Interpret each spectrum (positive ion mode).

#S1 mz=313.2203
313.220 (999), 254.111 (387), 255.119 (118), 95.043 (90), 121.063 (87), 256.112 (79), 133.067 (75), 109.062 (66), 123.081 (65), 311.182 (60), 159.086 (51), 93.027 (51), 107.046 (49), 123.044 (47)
Small ions: 123.081 C8H11O+. RT 209 s.

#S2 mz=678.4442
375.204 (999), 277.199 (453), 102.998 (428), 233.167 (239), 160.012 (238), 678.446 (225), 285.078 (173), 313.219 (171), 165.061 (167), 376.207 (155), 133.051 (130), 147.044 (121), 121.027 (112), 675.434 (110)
Small ions: 133.051 C6H5N4+. RT 209 s.

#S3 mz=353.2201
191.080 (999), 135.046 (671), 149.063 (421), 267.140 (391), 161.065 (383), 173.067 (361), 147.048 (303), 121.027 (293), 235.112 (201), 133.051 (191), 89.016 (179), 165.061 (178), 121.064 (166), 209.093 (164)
Small ions: 133.051 C6H5N4+, 121.064 C8H9O+. RT 188 s.

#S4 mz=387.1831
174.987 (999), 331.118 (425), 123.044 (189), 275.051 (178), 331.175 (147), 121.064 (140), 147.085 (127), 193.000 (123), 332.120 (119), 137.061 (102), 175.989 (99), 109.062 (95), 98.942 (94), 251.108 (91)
Small ions: 123.044 C7H7O2+. RT 192 s.

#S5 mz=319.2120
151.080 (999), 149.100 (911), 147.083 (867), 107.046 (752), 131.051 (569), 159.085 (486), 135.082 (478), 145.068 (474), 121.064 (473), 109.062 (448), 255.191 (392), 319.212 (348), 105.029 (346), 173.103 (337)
Small ions: 173.103 C6H13N4O2+. RT 206 s.

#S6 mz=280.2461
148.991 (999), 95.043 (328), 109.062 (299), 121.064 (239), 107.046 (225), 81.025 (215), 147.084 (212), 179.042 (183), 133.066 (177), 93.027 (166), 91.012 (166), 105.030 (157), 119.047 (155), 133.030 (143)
No confident match or formula. RT 203 s.

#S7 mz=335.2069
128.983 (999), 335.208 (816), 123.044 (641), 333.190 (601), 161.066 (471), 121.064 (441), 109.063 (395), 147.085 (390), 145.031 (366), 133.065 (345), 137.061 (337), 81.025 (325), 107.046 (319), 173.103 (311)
Small ions: 173.103 C6H13N4O2+. RT 196 s.

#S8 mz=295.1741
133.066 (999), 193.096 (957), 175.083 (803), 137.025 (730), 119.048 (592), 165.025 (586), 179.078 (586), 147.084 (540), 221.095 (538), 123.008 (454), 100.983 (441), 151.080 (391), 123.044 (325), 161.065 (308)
Small ions: 123.044 C7H7O2+. RT 193 s.

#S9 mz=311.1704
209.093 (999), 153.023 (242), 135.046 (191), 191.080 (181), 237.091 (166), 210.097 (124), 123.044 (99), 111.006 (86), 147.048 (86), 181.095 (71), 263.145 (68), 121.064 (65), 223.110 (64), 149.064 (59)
Unassigned. RT 188 s.

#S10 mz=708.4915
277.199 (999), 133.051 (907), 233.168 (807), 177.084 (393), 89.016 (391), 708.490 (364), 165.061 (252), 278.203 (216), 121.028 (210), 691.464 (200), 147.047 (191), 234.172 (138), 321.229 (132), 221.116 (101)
Neutral losses: NH3 to 691.464. Small ions: 133.051 C6H5N4+. RT 208 s.

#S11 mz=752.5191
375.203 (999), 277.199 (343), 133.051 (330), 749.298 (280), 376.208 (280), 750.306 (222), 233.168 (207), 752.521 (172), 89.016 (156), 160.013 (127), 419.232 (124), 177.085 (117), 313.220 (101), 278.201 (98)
Small ions: 133.051 C6H5N4+. RT 209 s.

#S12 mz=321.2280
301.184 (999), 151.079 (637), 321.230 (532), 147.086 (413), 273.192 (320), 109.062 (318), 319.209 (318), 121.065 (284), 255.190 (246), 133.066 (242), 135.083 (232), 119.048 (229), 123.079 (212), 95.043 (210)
Small ions: 121.065 C8H9O+. RT 207 s.

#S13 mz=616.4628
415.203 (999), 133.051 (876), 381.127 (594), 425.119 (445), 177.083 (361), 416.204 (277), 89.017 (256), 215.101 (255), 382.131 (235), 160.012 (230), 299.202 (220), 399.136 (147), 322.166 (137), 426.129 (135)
Small ions: 133.051 C6H5N4+. RT 201 s.

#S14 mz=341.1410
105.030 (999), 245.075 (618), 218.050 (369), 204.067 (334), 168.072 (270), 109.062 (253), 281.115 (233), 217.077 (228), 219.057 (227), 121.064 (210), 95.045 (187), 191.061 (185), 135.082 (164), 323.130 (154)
Neutral losses: H2O to 323.130. RT 203 s.

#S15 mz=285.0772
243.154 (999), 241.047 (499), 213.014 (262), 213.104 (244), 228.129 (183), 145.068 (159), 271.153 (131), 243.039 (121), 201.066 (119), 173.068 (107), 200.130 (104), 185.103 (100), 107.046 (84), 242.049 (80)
Tentative composition C16H13O5+. A better scan would help confirm this. Some main peaks are unassigned, so the spectrum may be mixed. RT 198 s.

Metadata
Source: Pseudo-nitzschia multistriata
Instrument: impact HD
Study design: and exo-metabolomes of different Pseudo-nitzschia multistriata diatom strains were profiled by LC-MS/MS. Cell pellets (endometabolome) and culture medium extracts (exometabolome) from many strains were analysed, together with medium blanks and QC runs.
Preparation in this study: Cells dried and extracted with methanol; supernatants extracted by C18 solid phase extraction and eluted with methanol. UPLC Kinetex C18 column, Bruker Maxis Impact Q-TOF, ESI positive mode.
Extract: methanol; C18 solid phase extraction
Material: culture supernatant (exometabolome)
Dataset: Pseudo-nitzschia multistriata
